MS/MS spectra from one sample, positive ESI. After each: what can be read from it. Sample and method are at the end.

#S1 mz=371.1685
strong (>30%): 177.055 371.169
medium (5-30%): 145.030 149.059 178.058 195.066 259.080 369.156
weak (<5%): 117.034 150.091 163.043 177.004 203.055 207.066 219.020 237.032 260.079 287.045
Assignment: Ion formula probably C18H27O8+. Retention time: 2.9 min.
Peaks: 371.169 C18H27O8+ precursor; 195.066 C10H11O4+; 177.055 C10H9O3+; 149.059 C9H9O2+

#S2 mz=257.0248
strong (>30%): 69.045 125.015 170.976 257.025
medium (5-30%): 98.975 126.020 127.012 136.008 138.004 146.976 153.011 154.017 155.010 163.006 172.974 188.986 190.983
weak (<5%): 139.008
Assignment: [M+H]+ of C11H10Cl2N2O; best candidate, uncertain: 1-(2,4-dichlorophenyl)-2-imidazol-1-ylethanol, OC(Cn1ccnc1)c1ccc(Cl)cc1Cl. Retention time: 3.7 min.
Structure candidates for C11H10Cl2N2O [M+H]+, most likely first: 68% 1-(2,4-dichlorophenyl)-2-imidazol-1-ylethanol, OC(Cn1ccnc1)c1ccc(Cl)cc1Cl; 32% other
Peaks: 257.025 C11H11Cl2N2O+ precursor; 188.986 C8H7Cl2O+; 170.976 C8H5Cl2+; 163.006 C8H4ClN2+; 146.976 C6H5Cl2+; 136.008 C8H5Cl+•; 125.015 C7H6Cl+; 98.975 C2H5Cl2+; 69.045 C3H5N2+

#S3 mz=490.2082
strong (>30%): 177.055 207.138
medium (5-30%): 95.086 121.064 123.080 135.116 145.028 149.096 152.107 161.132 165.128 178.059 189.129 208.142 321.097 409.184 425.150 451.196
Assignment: Likely formula C25H28O9 ([M+NH4]+, ion C25H32NO9+). Retention time: 3.7 min.
Peaks: 451.196 C23H31O9+; 409.184 C21H29O8+; 321.097 C16H17O7+; 207.138 C13H19O2+; 177.055 C10H9O3+; 165.128 C11H17O+; 161.132 C12H17+; 152.107 C9H14NO+; 149.096 C10H13O+; 145.028 C9H5O2+; 135.116 C10H15+; 123.080 C8H11O+; 121.064 C8H9O+; 95.086 C7H11+

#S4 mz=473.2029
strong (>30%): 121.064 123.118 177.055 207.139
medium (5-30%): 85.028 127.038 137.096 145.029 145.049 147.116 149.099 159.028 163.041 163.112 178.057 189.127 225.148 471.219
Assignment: Likely formula C22H32O11 ([M+H]+, ion C22H33O11+). A better scan would help confirm this. Retention time: 3.7 min.
Peaks: 225.148 C13H21O3+; 207.139 C13H19O2+; 189.127 C13H17O+; 177.055 C10H9O3+; 163.112 C11H15O+; 159.028 C6H7O5+; 147.116 C11H15+; 145.049 C6H9O4+; 145.029 C9H5O2+; 137.096 C9H13O+; 127.038 C6H7O3+; 123.118 C9H15+; 121.064 C8H9O+; 85.028 C4H5O2+

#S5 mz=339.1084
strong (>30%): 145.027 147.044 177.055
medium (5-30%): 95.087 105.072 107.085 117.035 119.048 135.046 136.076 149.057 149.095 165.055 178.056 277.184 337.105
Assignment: The ion is C16H19O8+. A better scan would help confirm this. Retention time: 3.2 min.
Peaks: 177.055 C10H9O3+; 165.055 C9H9O3+; 147.044 C9H7O2+; 119.048 C8H7O+; 107.085 C8H11+

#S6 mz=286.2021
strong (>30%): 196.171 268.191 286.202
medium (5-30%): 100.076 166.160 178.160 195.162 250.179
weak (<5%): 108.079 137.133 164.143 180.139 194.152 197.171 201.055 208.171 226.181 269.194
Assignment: The ion is C15H28NO4+. A better scan would help confirm this. Retention time: 3.4 min.

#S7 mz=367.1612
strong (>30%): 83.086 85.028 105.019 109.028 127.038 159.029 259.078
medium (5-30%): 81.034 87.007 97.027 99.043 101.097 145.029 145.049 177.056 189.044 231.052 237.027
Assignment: Low-mass fragments fit 159.029 C6H7O5+, 109.028 C6H5O2+, 87.007 C3H3O3+, 85.028 C4H5O2+, 83.086 C6H11+. No formula scored well. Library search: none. Retention time: 3.0 min.

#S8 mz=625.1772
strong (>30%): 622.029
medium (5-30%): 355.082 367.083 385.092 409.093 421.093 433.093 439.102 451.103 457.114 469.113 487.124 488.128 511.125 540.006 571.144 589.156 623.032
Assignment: The ion is C28H33O16+. Some main peaks are unassigned, so the spectrum may be mixed. Retention time: 3.5 min.

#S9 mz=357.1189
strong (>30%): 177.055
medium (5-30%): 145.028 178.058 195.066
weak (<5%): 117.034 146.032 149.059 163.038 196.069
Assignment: Likely formula C16H20O9 ([M+H]+, ion C16H21O9+). This ion alone may not settle the call. Retention time: 3.0 min.
Peaks: 195.066 C10H11O4+; 177.055 C10H9O3+; 149.059 C9H9O2+; 145.028 C9H5O2+

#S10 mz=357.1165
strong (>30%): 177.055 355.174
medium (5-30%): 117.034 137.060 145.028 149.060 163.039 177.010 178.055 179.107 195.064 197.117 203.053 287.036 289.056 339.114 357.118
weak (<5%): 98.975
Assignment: Ion formula probably C14H22NaO9+. This ion alone may not settle the call. Retention time: 3.2 min.
Peaks: 357.118 C14H22NaO9+ precursor; 203.053 C6H12NaO6+; 197.117 C11H17O3+; 195.064 C8H12NaO4+; 179.107 C11H15O2+; 177.055 C10H9O3+; 163.039 C9H7O3+; 149.060 C9H9O2+; 145.028 C9H5O2+; 137.060 C8H9O2+; 117.034 C8H5O+

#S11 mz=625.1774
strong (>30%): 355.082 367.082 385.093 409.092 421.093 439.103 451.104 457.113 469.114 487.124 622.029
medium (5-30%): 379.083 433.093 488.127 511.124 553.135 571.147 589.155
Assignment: The ion is C28H33O16+. Retention time: 3.5 min.

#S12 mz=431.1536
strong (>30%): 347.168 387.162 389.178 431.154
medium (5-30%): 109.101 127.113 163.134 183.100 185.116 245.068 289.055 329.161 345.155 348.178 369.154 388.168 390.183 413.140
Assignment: Ion formula probably C17H28NaO11+. Retention time: 2.9 min.
Peaks: 431.154 C17H28NaO11+ precursor; 413.140 C17H26NaO10+; 387.162 C16H28NaO9+; 347.168 C14H28NaO8+; 345.155 C16H25O8+; 289.055 C11H13O9+; 183.100 C8H16NaO3+; 109.101 C8H13+

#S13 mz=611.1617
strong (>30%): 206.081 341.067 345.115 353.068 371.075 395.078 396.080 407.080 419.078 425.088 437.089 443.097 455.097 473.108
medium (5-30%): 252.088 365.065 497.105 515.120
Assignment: The ion is C27H31O16+. Retention time: 3.2 min.

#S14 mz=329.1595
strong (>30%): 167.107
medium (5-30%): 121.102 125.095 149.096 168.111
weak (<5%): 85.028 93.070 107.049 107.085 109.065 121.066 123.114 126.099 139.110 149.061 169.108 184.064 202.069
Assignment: Ion formula probably C16H25O7+. This ion alone may not settle the call. Retention time: 2.9 min.
Peaks: 167.107 C10H15O2+; 149.096 C10H13O+; 125.095 C8H13O+; 121.102 C9H13+; 107.085 C8H11+

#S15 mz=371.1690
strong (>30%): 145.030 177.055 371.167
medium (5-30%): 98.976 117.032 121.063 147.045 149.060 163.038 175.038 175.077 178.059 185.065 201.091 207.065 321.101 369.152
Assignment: Likely formula C16H28O8 ([M+Na]+, ion C16H28NaO8+). A better scan would help confirm this. Retention time: 3.1 min.
Peaks: 371.167 C16H28NaO8+ precursor; 201.091 C13H13O2+; 185.065 C5H13O7+; 177.055 C10H9O3+; 149.060 C9H9O2+; 147.045 C9H7O2+; 121.063 C6H10NaO+; 117.032 C6H6NaO+

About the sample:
Source given for the study: food metagenome
Acquired on: maXis
Extract: ethanol
Method: dilution 1x
Dataset: GFOP - Food - Plate16 fruit/veg
